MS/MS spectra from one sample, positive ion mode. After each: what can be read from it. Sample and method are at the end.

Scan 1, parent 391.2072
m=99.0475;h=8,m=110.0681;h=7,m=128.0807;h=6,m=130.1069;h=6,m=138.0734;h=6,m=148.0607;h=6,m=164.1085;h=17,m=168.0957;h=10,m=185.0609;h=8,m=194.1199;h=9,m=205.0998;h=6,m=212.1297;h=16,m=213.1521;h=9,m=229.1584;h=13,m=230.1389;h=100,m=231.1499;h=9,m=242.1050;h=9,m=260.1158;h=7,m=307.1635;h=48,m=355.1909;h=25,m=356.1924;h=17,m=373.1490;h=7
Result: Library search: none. Formula: undetermined. Low-mass fragments fit 164.1085 C10H14NO+. Retention 98 s.

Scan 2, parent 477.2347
m=110.0742;h=14,m=120.0830;h=26,m=129.1086;h=13,m=141.0663;h=12 = C6H9N2O2+,m=143.1153;h=22,m=153.0711;h=12 = C12H9+,m=155.1178;h=15 = C8H15N2O+,m=157.1079;h=11 = C6H13N4O+,m=169.1325;h=12 = C9H17N2O+,m=171.1136;h=23 = C8H15N2O2+,m=185.0926;h=39 = C8H13N2O3+,m=187.1108;h=40,m=196.0641;h=13,m=213.0858;h=12 = C9H13N2O4+,m=228.1350;h=16 = C10H18N3O3+,m=229.1546;h=13 = C11H21N2O3+,m=263.1409;h=100 = C14H19N2O3+,m=264.1441;h=23,m=301.1176;h=12,m=344.1312;h=10 = C22H18NO3+,m=378.1618;h=13,m=466.2733;h=11
Result: Tentative composition C23H33N4O7+. A better scan would help confirm this. Retention 180 s.

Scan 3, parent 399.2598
m=110.0689;h=4,m=116.0699;h=6 = C5H10NO2+,m=125.9883;h=4,m=129.1029;h=6 = C6H13N2O+,m=130.0647;h=3,m=132.0741;h=3,m=133.9689;h=9,m=136.0771;h=3,m=143.1197;h=28 = C7H15N2O+,m=159.0929;h=14 = C10H11N2+,m=166.0966;h=4 = C8H12N3O+,m=170.0622;h=10,m=171.1094;h=4,m=183.1506;h=5 = C10H19N2O+,m=200.0708;h=3,m=229.1552;h=100 = C11H21N2O3+,m=230.1623;h=5,m=251.1416;h=3,m=265.9504;h=5,m=358.1007;h=4
Result: Likely formula C19H34N4O5 ([M+H]+, ion C19H35N4O5+). Retention 188 s.
Chance of each structure for C19H34N4O5 [M+H]+: CCC(C)C(NC(=O)C1CCCN1C(=O)C(NC(=O)C(C)N)C(C)C)C(=O)O 22%; CCC(C)C(NC(=O)C1CCCN1C(=O)C(NC(=O)CN)C(C)CC)C(=O)O (in silico) 4%; none of these 74%

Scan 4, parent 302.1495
m=110.0744;h=7,m=114.0572;h=11,m=116.0722;h=6 = C5H10NO2+,m=120.0823;h=10 = C8H10N+,m=129.1035;h=13 = C6H13N2O+,m=130.0672;h=14,m=132.0818;h=33 = C9H10N+,m=133.0785;h=4,m=142.1191;h=6,m=144.0845;h=10,m=159.0599;h=4,m=159.0929;h=100 = C10H11N2+,m=160.0944;h=15,m=170.0621;h=18 = C11H8NO+,m=188.0667;h=6,m=195.1098;h=6,m=211.0845;h=14,m=237.1041;h=5 = C15H13N2O+ (CH7NO2 lost),m=239.0766;h=5,m=283.1083;h=10,m=284.1025;h=4,m=285.1198;h=8
Result: [M+H]+ of C16H19N3O3; probably trp-pro, NC(Cc1c[nH]c2ccccc12)C(=O)N1CCCC1C(=O)O or a near isomer. Likely class: Carboxylic acids and derivatives. A better scan would help confirm this. Retention 160 s.
Chance of each structure for C16H19N3O3 [M+H]+: trp-pro, NC(Cc1c[nH]c2ccccc12)C(=O)N1CCCC1C(=O)O 80%; none of these 20%

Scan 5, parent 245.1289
m=98.0641;h=31,m=103.0541;h=32 = C8H7+,m=110.0645;h=6,m=112.0277;h=8,m=120.0819;h=81 = C8H10N+,m=130.0225;h=7,m=130.0647;h=9 = C9H8N+,m=137.0674;h=9,m=153.0466;h=13,m=154.0759;h=100,m=155.0754;h=15,m=159.0947;h=21,m=164.0640;h=7,m=169.0966;h=7 = C8H13N2O2+ (C6H4 lost),m=170.0962;h=11 = C12H12N+ (C2H5NO2 lost),m=172.1136;h=22 = C12H14N+ (C2H3NO2 lost),m=173.1212;h=8,m=188.0718;h=10 = C11H10NO2+ (C3H7N lost),m=197.1668;h=7,m=205.1073;h=7,m=217.1358;h=28 = C13H17N2O+ (CO lost),m=233.1200;h=7
Result: Likely formula C14H16N2O2 ([M+H]+, ion C14H17N2O2+). Likely class: Carboxylic acids and derivatives. Retention 182 s.
Chance of each structure for C14H16N2O2 [M+H]+: cyclo(L-Phe-D-Pro), O=C1NC(Cc2ccccc2)C(=O)N2CCCC12 26%; none of these 74%

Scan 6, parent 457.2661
m=110.0743;h=6,m=114.0556;h=6 = C5H8NO2+,m=130.0577;h=5,m=168.0964;h=7,m=171.1479;h=6,m=176.9907;h=6,m=181.0919;h=7,m=185.1649;h=19 = C10H21N2O+,m=186.9923;h=5,m=188.1461;h=6,m=192.0296;h=7 = C9H6NO4+,m=199.1111;h=10,m=203.1030;h=28 = C8H15N2O4+,m=214.0981;h=6 = C12H12N3O+,m=215.1030;h=7 = C9H15N2O4+,m=227.1132;h=6,m=229.1538;h=23 = C11H21N2O3+,m=230.1097;h=6,m=245.1123;h=100 = C10H17N2O5+,m=246.1180;h=19,m=288.1353;h=5,m=326.1371;h=6 = C14H20N3O6+
Result: Likely formula C21H36N4O7 ([M+H]+, ion C21H37N4O7+). A better scan would help confirm this. Retention 131 s.

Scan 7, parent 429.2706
m=117.0711;h=3,m=120.0829;h=7,m=166.0870;h=7 = C9H12NO2+,m=185.0929;h=3,m=199.1806;h=12 = C11H23N2O+,m=200.1866;h=5,m=203.1038;h=100 = C8H15N2O4+,m=204.1052;h=11,m=208.0935;h=3,m=217.1259;h=5,m=229.1611;h=5 = C16H21O+,m=267.1295;h=4 = C8H19N4O6+,m=404.1706;h=3
Result: Likely formula C20H36N4O6 ([M+H]+, ion C20H37N4O6+). Likely class: Polypeptides. A better scan would help confirm this. Retention 135 s.

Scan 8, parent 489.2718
m=115.0831;h=8,m=120.0870;h=8,m=126.0559;h=9 = C6H8NO2+,m=129.1046;h=10,m=136.0762;h=53 = C8H10NO+,m=137.0764;h=8,m=169.1374;h=9,m=173.1274;h=10 = C8H17N2O2+,m=181.0977;h=8 = C9H13N2O2+,m=195.0758;h=9 = C9H11N2O3+,m=210.1247;h=7 = C10H16N3O2+,m=229.1543;h=100 = C11H21N2O3+,m=230.1558;h=18,m=233.1320;h=18 = C18H17+,m=234.1299;h=12 = C17H16N+,m=239.1430;h=8 = C17H19O+,m=261.1284;h=21 = C19H17O+,m=262.1429;h=8,m=263.1396;h=16 = C14H19N2O3+,m=309.1619;h=9,m=326.2059;h=58 = C16H28N3O4+,m=489.2729;h=9 = C25H37N4O6+ precursor
Result: Likely formula C25H36N4O6 ([M+H]+, ion C25H37N4O6+). Likely class: Polypeptides. A better scan would help confirm this. Retention 179 s.

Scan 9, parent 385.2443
m=110.0719;h=10 = C5H8N3+,m=120.0786;h=8,m=127.0859;h=12 = C6H11N2O+,m=128.0684;h=7,m=129.1040;h=16 = C6H13N2O+,m=130.0518;h=7,m=141.1017;h=6 = C7H13N2O+,m=142.0697;h=6,m=155.0809;h=15 = C7H11N2O2+,m=158.0836;h=7,m=159.0934;h=8 = C10H11N2+,m=169.1328;h=8 = C9H17N2O+,m=171.1134;h=8 = C8H15N2O2+,m=193.1120;h=6,m=197.1259;h=6 = C5H17N4O4+,m=215.1404;h=38 = C10H19N2O3+,m=227.1465;h=8,m=229.1541;h=100 = C11H21N2O3+,m=230.1551;h=14,m=254.1514;h=9 = C12H20N3O3+,m=272.1375;h=6,m=286.1758;h=10 = C13H24N3O4+ (C5H9NO lost)
Result: Tentative composition C18H33N4O5+. Retention 168 s.

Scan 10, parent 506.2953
m=110.0724;h=10 = C5H8N3+,m=116.0735;h=10,m=120.0814;h=8 = C8H10N+,m=126.0553;h=16 = C6H8NO2+,m=129.1038;h=15 = C6H13N2O+,m=130.0679;h=9,m=142.0887;h=7,m=167.1153;h=11 = C4H15N4O3+,m=169.1356;h=14 = C9H17N2O+,m=173.1271;h=7,m=195.1129;h=13 = C10H15N2O2+,m=197.1301;h=18 = C10H17N2O2+,m=200.1426;h=7 = C14H18N+,m=209.0930;h=8 = C10H13N2O3+,m=211.1122;h=8 = C15H15O+,m=213.1242;h=100 = C10H17N2O3+,m=230.1371;h=25,m=294.1837;h=8,m=310.1750;h=54,m=311.1794;h=12,m=407.2272;h=13 = C20H31N4O5+ (C5H9NO lost),m=408.2337;h=10
Result: Likely formula C25H39N5O6 ([M+H]+, ion C25H40N5O6+). Likely class: Polypeptides. A better scan would help confirm this. Retention 177 s.
Chance of each structure for C25H39N5O6 [M+H]+: CC(C)C(N)C(=O)N1CCCC1C(=O)N1CCCC1C(=O)N1CCCC1C(=O)N1CCCC1C(=O)O (in silico) 18%; none of these 82%

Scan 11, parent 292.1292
m=96.9974;h=6,m=102.0588;h=8,m=103.0550;h=6 = C8H7+,m=110.0714;h=9 = C5H8N3+,m=113.0943;h=5,m=116.0702;h=7 = C5H10NO2+,m=118.0617;h=10 = C3H8N3O2+,m=119.0556;h=7,m=125.0345;h=5 = C5H5N2O2+,m=132.0828;h=8,m=136.0756;h=7 = C8H10NO+,m=143.0779;h=7,m=144.0488;h=7,m=146.0600;h=27 = C9H8NO+,m=159.0921;h=22 = C10H11N2+,m=160.0988;h=6,m=166.0691;h=8,m=187.1095;h=7 = C8H15N2O3+,m=188.0728;h=100 = C11H10NO2+,m=189.0743;h=24,m=206.1020;h=10,m=214.1057;h=7
Result: Tentative composition C14H18N3O4+. Retention 88 s.
Chance of each structure for C14H17N3O4 [M+H]+: NC(CO)C(=O)NC(Cc1c[nH]c2ccccc12)C(=O)O 21%; none of these 79%

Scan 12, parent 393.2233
m=98.1009;h=6,m=110.0722;h=6,m=114.0934;h=92,m=128.1081;h=100 = C7H14NO+,m=129.1090;h=9,m=132.1030;h=9 = C6H14NO2+,m=136.0777;h=6,m=150.0923;h=14 = C9H12NO+,m=156.0671;h=6 = C7H10NO3+,m=164.1051;h=8,m=174.1134;h=8 = C8H16NO3+,m=180.1026;h=8 = C10H14NO2+,m=198.1141;h=9 = C10H16NO3+,m=212.1268;h=11 = C11H18NO3+,m=216.1239;h=33 = C10H18NO4+,m=227.1743;h=10 = C12H23N2O2+,m=230.1385;h=33 = C11H20NO4+,m=231.1710;h=13 = C11H23N2O3+,m=259.0900;h=6,m=263.1776;h=5 = C15H23N2O2+,m=273.1798;h=42 = C13H25N2O4+,m=309.1774;h=21
Result: Tentative composition C17H33N2O8+. Likely class: Carboxylic acids and derivatives. Retention 176 s.

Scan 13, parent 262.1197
m=107.0513;h=31,m=110.0754;h=11,m=110.0995;h=6,m=113.0727;h=10,m=118.0695;h=10,m=120.0805;h=15 = C8H10N+,m=130.0706;h=8,m=132.0803;h=14 = C9H10N+,m=136.0799;h=35,m=139.0772;h=7 = C8H11O2+,m=146.0611;h=59 = C9H8NO+,m=147.0606;h=8,m=155.0758;h=7,m=159.0934;h=14 = C10H11N2+,m=160.0955;h=9,m=168.1016;h=5 = C9H14NO2+ (C4H2N2O lost),m=170.0579;h=29 = C6H8N3O3+ (C7H8 lost),m=188.0707;h=100 = C11H10NO2+ (C2H6N2O lost),m=189.0731;h=24,m=198.0959;h=6,m=215.1469;h=8,m=254.9308;h=6
Result: Tentatively Glycyl-tryptophan, NCC(=O)NC(Cc1c[nH]c2ccccc12)C(=O)O or a related isomer (C13H15N3O3, [M+H]+). Likely class: Carboxylic acids and derivatives. Retention 93 s.
Chance of each structure for C13H15N3O3 [M+H]+: Glycyl-tryptophan, NCC(=O)NC(Cc1c[nH]c2ccccc12)C(=O)O 68%; none of these 32%

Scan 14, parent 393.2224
m=114.0918;h=94 = C6H12NO+,m=120.0806;h=16 = C8H10N+,m=128.1084;h=100 = C7H14NO+,m=129.1072;h=11,m=164.1046;h=9,m=166.0917;h=13,m=174.1123;h=19 = C8H16NO3+,m=180.1028;h=15 = C10H14NO2+,m=181.1381;h=9,m=198.1159;h=26,m=199.1129;h=11 = C14H15O+,m=213.0801;h=13,m=216.1208;h=44,m=227.1730;h=14,m=230.1385;h=29 = C11H20NO4+,m=231.1718;h=28 = C11H23N2O3+,m=236.0510;h=9,m=244.1266;h=11,m=248.1439;h=9,m=273.1820;h=42 = C13H25N2O4+,m=274.1888;h=11,m=309.1801;h=36 = C16H25N2O4+ (CH8O4 lost)
Result: Tentative composition C17H33N2O8+. Retention 175 s.

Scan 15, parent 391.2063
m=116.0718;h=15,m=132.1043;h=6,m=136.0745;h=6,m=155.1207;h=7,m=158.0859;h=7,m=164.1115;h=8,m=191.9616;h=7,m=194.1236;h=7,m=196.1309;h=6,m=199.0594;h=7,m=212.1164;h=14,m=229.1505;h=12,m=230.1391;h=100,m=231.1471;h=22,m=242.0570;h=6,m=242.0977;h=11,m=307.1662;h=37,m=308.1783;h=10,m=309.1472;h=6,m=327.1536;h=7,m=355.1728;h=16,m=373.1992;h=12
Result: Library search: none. Formula: undetermined. Neutral losses: H2O to 373.1992. Low-mass fragments fit 116.0718 C5H10NO2+. Retention 97 s.

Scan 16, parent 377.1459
m=110.0734;h=7,m=120.0808;h=11 = C8H10N+,m=143.1202;h=4,m=152.0738;h=4,m=155.0828;h=4,m=156.0735;h=4,m=172.0876;h=24 = C10H10N3+,m=173.0900;h=4,m=175.0921;h=3,m=188.0943;h=4,m=198.0680;h=4,m=212.0830;h=4 = C12H10N3O+,m=216.0822;h=6 = C16H10N+,m=226.1589;h=4,m=240.1363;h=3,m=243.0885;h=100,m=244.0876;h=10 = C16H10N3+,m=256.1041;h=4,m=316.1331;h=4,m=331.1122;h=4,m=359.1323;h=4,m=377.1452;h=19 = C17H21N4O6+ precursor
Result: [M+H]+ of C17H20N4O6, probably Riboflavin, Cc1cc2nc3c(=O)[nH]c(=O)nc-3n(CC(O)C(O)C(O)CO)c2cc1C. Likely class: Pteridines and derivatives. Retention 157 s.
Chance of each structure for C17H20N4O6 [M+H]+: Riboflavin, Cc1cc2nc3c(=O)[nH]c(=O)nc-3n(CC(O)C(O)C(O)CO)c2cc1C 87%; none of these 13%

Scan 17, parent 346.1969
m=110.0274;h=10,m=120.0814;h=12 = C8H10N+,m=132.1021;h=17 = C6H14NO2+,m=141.1029;h=34 = C7H13N2O+,m=143.1208;h=13,m=152.0706;h=14 = C8H10NO2+,m=156.1012;h=16 = C8H14NO2+,m=166.0903;h=25,m=169.0983;h=28 = C8H13N2O2+,m=183.1114;h=29,m=184.1046;h=9,m=187.1096;h=65 = C8H15N2O3+,m=196.0775;h=11,m=198.0744;h=25 = C4H12N3O6+,m=201.1241;h=100 = C9H17N2O3+,m=202.1304;h=9,m=212.0898;h=35 = C5H14N3O6+,m=213.0809;h=10,m=215.1032;h=26 = C9H15N2O4+,m=215.1376;h=10,m=229.1199;h=17 = C10H17N2O4+,m=247.1272;h=30
Result: Tentatively Val-Asp-Leu, CC(C)CC(NC(=O)C(CC(=O)O)NC(=O)C(N)C(C)C)C(=O)O or a related isomer (C15H27N3O6, [M+H]+). Retention 150 s.
Chance of each structure for C15H27N3O6 [M+H]+: Val-Asp-Ile, CCC(C)C(NC(=O)C(CC(=O)O)NC(=O)C(N)C(C)C)C(=O)O 7%; Val-Asp-Leu, CC(C)CC(NC(=O)C(CC(=O)O)NC(=O)C(N)C(C)C)C(=O)O 5%; Leu-Asp-Val, CC(C)CC(N)C(=O)NC(CC(=O)O)C(=O)NC(C(=O)O)C(C)C 5%; none of these 83%

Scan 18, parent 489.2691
m=110.0737;h=9,m=115.0555;h=7 = C9H7+,m=120.0835;h=12,m=129.1047;h=15,m=130.0583;h=7,m=136.0767;h=52 = C8H10NO+,m=141.1018;h=12 = C7H13N2O+,m=167.1116;h=7,m=183.1548;h=11,m=189.0721;h=7 = C15H9+,m=190.1268;h=9,m=215.1044;h=8 = C9H15N2O4+,m=217.1344;h=8 = C13H17N2O+,m=229.1571;h=100 = C11H21N2O3+,m=230.1579;h=12,m=233.1339;h=31 = C18H17+,m=235.1197;h=7,m=256.1483;h=7,m=263.1342;h=14 = C9H19N4O5+,m=272.1504;h=7 = C13H22NO5+,m=287.1414;h=8 = C16H19N2O3+,m=326.2065;h=28 = C16H28N3O4+
Result: Likely formula C25H36N4O6 ([M+H]+, ion C25H37N4O6+). Likely class: Polypeptides. A better scan would help confirm this. Retention 182 s.

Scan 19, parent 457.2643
m=157.0978;h=5 = C7H13N2O2+,m=183.1556;h=3,m=185.1656;h=10 = C10H21N2O+,m=203.1043;h=8 = C8H15N2O4+,m=205.0999;h=3,m=229.1528;h=12,m=245.1139;h=100 = C10H17N2O5+,m=246.1147;h=19
Result: Tentative composition C21H37N4O7+. A better scan would help confirm this. Retention 134 s.

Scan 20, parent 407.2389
m=100.1164;h=12,m=110.0755;h=9,m=120.0818;h=12 = C8H10N+,m=128.1086;h=100 = C7H14NO+,m=129.1096;h=15,m=132.1076;h=9,m=136.0754;h=15 = C8H10NO+,m=142.0644;h=16 = C10H8N+,m=146.0954;h=7 = C10H12N+,m=169.0945;h=8,m=174.1147;h=8,m=211.1072;h=7 = C10H15N2O3+,m=230.1388;h=56 = C11H20NO4+,m=241.1897;h=8 = C13H25N2O2+,m=245.1861;h=13 = C12H25N2O3+,m=249.1436;h=7 = C10H21N2O5+,m=287.1914;h=13,m=288.1097;h=8,m=288.2050;h=8,m=326.1700;h=9,m=353.2053;h=8,m=360.1797;h=10
Result: Likely formula C18H34N2O8 ([M+H]+, ion C18H35N2O8+). A better scan would help confirm this. Retention 198 s.

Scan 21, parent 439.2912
m=98.0619;h=9,m=110.0702;h=5 = C5H8N3+,m=129.0996;h=8,m=181.1329;h=5 = C10H17N2O+,m=183.1490;h=22 = C10H19N2O+,m=187.1117;h=7 = C13H15O+,m=194.1146;h=8 = C6H16N3O4+,m=199.0730;h=5 = C8H11N2O4+,m=201.1263;h=6,m=209.0966;h=5 = C15H13O+,m=211.1424;h=15 = C6H19N4O4+,m=213.1285;h=5 = C15H17O+,m=214.1277;h=6,m=229.1554;h=100 = C11H21N2O3+,m=230.1588;h=13,m=231.1528;h=5,m=254.1488;h=5 = C12H20N3O3+,m=276.1517;h=5,m=294.1039;h=6,m=326.2057;h=56 = C16H28N3O4+,m=330.1339;h=4,m=426.2152;h=5
Result: Tentative composition C22H39N4O5+. Retention 190 s.
Chance of each structure for C22H38N4O5 [M+H]+: CC(C)CC(N)C(=O)N1CCCC1C(=O)N1CCCC1C(=O)NC(CC(C)C)C(=O)O 6%; CCC(C)C(N)C(=O)N1CCCC1C(=O)N1CCCC1C(=O)NC(C(=O)O)C(C)CC (in silico) 5%; CCC(C)C(N)C(=O)N1CCCC1C(=O)N1CCCC1C(=O)NC(CC(C)C)C(=O)O (in silico) 3%; none of these 86%

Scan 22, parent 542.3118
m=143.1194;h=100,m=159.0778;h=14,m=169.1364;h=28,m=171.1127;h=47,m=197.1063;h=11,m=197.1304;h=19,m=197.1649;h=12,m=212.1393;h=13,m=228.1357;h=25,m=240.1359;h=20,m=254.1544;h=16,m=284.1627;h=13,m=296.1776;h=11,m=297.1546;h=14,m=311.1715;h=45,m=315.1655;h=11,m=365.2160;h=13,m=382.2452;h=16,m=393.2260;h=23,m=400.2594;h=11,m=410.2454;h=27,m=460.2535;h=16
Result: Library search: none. Formula: undetermined. Low-mass fragments fit 143.1194 C7H15N2O+. Retention 177 s.

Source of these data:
Acquired on: maXis
Run type: blank
Title: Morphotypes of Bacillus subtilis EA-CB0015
